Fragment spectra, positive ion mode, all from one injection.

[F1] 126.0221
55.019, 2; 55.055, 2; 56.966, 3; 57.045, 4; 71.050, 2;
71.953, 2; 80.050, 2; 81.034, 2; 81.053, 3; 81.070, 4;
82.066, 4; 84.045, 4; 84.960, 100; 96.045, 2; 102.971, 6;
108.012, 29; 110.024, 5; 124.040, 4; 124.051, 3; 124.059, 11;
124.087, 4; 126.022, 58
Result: The ion is C2H8NO3S+. Some main peaks are unassigned, so the spectrum may be mixed. RT 30 s.

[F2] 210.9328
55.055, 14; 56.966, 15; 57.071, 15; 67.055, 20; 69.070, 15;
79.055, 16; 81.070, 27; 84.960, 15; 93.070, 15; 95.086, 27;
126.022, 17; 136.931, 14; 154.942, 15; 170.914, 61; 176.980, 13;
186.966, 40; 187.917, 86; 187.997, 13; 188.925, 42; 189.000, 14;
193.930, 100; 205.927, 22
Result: No formula scored well. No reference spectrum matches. RT 30 s.

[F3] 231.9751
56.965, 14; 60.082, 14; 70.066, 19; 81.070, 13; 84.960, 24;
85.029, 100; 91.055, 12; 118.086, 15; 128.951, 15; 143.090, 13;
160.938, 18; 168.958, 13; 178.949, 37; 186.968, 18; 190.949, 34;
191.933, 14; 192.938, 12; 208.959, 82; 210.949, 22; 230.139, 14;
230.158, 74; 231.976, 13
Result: Reads as inorganic or metal-containing ion. This scan alone may not settle the call. (p = 0.78). RT 31 s.

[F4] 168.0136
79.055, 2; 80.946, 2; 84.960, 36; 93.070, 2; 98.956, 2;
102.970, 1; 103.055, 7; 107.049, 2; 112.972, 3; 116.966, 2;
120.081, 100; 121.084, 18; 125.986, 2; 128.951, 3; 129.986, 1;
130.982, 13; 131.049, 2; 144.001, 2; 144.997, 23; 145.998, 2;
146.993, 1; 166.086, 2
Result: Reads as inorganic or metal-containing ion. This scan alone may not settle the call. (p = 0.78). RT 31 s.

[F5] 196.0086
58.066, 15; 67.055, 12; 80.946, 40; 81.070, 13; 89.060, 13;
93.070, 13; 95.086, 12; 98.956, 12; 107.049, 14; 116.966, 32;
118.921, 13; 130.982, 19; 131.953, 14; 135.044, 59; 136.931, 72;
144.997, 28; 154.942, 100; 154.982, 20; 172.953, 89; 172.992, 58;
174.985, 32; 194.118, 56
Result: No formula scored well. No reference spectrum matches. RT 32 s.

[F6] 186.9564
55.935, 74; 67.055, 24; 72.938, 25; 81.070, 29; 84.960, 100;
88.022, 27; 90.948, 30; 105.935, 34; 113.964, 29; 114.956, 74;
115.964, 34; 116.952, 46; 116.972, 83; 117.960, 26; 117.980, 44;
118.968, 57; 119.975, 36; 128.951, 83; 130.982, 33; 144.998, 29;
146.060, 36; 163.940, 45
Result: Reads as inorganic or metal-containing ion. (p = 0.80). RT 32 s.

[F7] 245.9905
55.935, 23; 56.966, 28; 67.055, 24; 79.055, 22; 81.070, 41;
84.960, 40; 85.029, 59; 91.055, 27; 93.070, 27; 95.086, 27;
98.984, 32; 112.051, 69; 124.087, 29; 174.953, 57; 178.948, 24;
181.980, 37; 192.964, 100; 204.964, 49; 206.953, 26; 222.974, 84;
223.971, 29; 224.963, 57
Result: Reads as inorganic or metal-containing ion. This scan alone may not settle the call. (p = 0.78). RT 33 s.

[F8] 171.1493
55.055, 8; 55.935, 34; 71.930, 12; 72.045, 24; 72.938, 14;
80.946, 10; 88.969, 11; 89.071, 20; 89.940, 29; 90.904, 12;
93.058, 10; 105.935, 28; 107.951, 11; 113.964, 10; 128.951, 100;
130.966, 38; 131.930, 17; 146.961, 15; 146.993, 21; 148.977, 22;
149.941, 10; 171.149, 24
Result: Best ion formula, uncertain: C9H19N2O+. Some main peaks are unassigned, so the spectrum may be mixed. RT 33 s.

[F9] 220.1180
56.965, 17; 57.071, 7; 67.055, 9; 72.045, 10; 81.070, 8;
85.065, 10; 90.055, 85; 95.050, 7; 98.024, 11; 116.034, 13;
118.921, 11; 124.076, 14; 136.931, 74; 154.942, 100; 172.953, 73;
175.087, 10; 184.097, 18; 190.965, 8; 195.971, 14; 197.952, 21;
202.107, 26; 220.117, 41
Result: [M+H]+ of C9H17NO5, probably pantothenic acid, CC(C)(CO)C(O)C(=O)NCCC(=O)O. Some main peaks are unassigned, so the spectrum may be mixed. RT 34 s.

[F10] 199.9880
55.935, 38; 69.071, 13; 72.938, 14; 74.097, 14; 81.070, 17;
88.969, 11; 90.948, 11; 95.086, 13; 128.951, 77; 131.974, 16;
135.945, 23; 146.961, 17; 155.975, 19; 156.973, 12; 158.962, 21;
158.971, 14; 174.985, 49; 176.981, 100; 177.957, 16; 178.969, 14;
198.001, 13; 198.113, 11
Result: Reads as inorganic or metal-containing ion. (p = 0.80). RT 34 s.

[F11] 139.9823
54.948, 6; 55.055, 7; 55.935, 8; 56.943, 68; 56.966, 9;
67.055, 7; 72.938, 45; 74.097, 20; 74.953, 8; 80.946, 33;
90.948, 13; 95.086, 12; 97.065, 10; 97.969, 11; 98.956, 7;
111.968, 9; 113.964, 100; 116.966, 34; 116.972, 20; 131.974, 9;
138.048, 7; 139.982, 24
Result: Reads as inorganic or metal-containing ion. (p = 0.80). RT 34 s.

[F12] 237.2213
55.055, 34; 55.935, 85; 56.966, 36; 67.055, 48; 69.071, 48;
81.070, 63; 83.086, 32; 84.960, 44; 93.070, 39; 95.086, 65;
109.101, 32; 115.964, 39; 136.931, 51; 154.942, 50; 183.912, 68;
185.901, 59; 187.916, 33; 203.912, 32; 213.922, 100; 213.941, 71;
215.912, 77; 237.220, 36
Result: Likely formula C16H28O ([M+H]+, ion C16H29O+). Some main peaks are unassigned, so the spectrum may be mixed. RT 35 s.

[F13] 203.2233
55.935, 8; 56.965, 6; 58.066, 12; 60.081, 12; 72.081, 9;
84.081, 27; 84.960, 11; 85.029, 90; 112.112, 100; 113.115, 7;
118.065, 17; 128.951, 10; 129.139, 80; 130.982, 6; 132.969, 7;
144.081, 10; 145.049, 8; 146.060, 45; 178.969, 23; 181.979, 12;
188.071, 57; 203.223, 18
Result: The ion is C10H27N4+. Some main peaks are unassigned, so the spectrum may be mixed. RT 35 s.

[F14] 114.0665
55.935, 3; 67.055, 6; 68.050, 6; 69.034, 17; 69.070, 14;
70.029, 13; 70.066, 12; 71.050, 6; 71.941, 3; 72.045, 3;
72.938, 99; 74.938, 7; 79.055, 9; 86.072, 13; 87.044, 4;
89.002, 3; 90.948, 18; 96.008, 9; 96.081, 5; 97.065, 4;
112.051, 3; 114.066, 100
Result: Best ion formula, uncertain: C4H8N3O+. RT 36 s.

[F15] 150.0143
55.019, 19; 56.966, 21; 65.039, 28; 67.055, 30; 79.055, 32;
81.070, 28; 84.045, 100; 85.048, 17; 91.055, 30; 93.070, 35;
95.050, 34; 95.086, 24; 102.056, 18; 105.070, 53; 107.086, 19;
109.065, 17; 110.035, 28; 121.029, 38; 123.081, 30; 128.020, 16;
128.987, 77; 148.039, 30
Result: No formula scored well. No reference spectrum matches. RT 37 s.

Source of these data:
Organism or sample type: Mus musculus
Mass spectrometer: Q Exactive
Preparation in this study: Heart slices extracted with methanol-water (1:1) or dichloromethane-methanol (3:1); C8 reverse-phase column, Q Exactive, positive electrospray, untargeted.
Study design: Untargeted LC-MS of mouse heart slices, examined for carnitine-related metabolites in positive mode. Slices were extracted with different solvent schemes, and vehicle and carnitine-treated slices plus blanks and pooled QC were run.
This injection: method: C8 column, positive mode, Q Exactive; extract: methanol-water (1:1); material: heart slices; latitude and longitude as deposited: 35.19 N, 97.44 W
Title: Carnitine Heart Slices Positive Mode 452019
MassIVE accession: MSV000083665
